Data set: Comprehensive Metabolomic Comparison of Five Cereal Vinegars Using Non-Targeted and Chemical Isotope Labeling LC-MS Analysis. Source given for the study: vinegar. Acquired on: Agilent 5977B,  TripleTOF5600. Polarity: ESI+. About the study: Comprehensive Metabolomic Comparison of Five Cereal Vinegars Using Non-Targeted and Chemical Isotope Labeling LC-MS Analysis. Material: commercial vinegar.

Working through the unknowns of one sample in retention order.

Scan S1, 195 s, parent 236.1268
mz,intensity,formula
70.0670,52,
77.0410,229,
78.0452,63,
79.0554,190,C6H7+
91.0538,453,C7H7+
103.0546,285,C8H7+
104.0541,208,
105.0671,90,
114.0385,62,
115.0546,83,C9H7+
117.0589,95,
118.0632,482,
119.0707,974,C5H11O3+
120.0795,370,
121.0817,202,
143.0702,109,C7H11O3+
145.0768,125,
146.0625,70,
156.0788,181,
157.0878,93,
162.0656,62,
172.1086,296,
176.0995,65,
178.0955,117,
190.0687,89,
190.1211,999,
208.1131,112,
236.1306,140,precursor
Annotation: Ion formula C13H18NO3+; adduct and structure open. (p = 1.00)

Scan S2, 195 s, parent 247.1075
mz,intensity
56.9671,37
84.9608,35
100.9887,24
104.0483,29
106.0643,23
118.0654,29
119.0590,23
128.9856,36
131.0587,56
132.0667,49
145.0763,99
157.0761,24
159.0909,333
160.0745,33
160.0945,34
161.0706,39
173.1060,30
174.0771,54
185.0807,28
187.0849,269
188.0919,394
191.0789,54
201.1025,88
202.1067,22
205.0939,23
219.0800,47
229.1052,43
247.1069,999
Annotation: Mass differences fit CH2O2 to 201.1025. By mass alone: 157.0761 C10H9N2+, 118.0654 C8H8N+. Formula: undetermined. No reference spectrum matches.

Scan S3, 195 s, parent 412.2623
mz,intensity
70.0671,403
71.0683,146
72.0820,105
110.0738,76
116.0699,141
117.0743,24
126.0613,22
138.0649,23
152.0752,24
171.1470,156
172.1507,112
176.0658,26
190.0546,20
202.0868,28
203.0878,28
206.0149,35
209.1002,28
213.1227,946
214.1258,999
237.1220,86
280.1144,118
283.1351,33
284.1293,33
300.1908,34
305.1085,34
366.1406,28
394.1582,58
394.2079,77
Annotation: Ion formula C20H35N4O5+; adduct and structure open. What was isolated is the M+1 isotope of that ion.

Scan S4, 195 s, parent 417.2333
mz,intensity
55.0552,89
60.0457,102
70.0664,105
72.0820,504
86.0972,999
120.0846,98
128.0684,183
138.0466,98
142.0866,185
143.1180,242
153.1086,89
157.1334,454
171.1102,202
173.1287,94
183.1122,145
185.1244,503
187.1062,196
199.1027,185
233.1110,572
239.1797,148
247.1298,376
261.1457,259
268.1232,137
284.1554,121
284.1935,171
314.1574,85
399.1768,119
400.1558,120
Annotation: By mass alone: 86.0972 C5H12N+, 55.0552 C4H7+. Commonly read as 86.0972 (leucine or isoleucine immonium), though other structures fit. Formula: undetermined. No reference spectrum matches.

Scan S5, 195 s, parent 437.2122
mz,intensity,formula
83.0578,35,
93.0484,25,
95.0592,28,
110.0698,207,
133.0665,17,
134.0680,17,
156.0748,59,
167.0889,47,
169.0511,19,C9H5N4+
176.0770,19,
186.0515,20,C6H8N3O4+
195.0817,15,C14H11O+
223.1568,49,
251.1398,35,C13H19N2O3+
260.1117,24,
262.1280,168,C11H20NO6+
269.1464,33,C8H21N4O6+
269.1595,54,C12H21N4O3+
278.1243,175,C12H16N5O3+
303.1237,38,
306.1180,238,C13H16N5O4+
324.1194,20,C14H18N3O6+
324.1411,26,C14H20N4O5+•
391.1964,14,
391.2122,108,
419.1668,45,
419.1973,75,
437.2132,999,precursor
Annotation: Ion C19H29N6O6+, likely [M+H]+ of C19H28N6O6; structure open. Likely class: Polypeptides. (p = 0.82).
Ranked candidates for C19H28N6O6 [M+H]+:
  CC(C)CC(NC(=O)C(Cc1cnc[nH]1)NC(=O)CNC(=O)C1CCC(=O)N1)C(=O)O (in silico), p=11%
  something else, p=89%

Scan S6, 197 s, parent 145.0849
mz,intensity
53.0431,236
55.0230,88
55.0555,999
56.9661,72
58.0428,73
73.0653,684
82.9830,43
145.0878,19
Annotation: Best ion formula, uncertain: C7H13O3+. This spectrum alone may not be enough to confirm it.

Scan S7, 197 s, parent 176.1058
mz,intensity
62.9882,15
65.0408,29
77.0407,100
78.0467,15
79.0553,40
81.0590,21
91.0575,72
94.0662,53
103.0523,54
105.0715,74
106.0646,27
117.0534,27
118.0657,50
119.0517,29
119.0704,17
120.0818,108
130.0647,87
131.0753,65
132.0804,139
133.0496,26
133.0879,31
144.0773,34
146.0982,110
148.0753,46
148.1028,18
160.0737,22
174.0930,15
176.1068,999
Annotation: Ion C11H14NO+, likely [M+H]+ of C11H13NO; structure open.

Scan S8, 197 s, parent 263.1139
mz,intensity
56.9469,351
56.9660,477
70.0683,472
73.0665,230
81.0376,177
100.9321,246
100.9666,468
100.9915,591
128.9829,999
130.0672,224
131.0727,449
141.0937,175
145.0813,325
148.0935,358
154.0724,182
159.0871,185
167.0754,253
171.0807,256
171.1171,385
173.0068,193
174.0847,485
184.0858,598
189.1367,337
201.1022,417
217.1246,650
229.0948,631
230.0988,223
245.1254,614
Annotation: Mass differences fit C5H8O4 to 131.0727. By mass alone: 171.1171 C13H15+. Formula: undetermined. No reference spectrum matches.
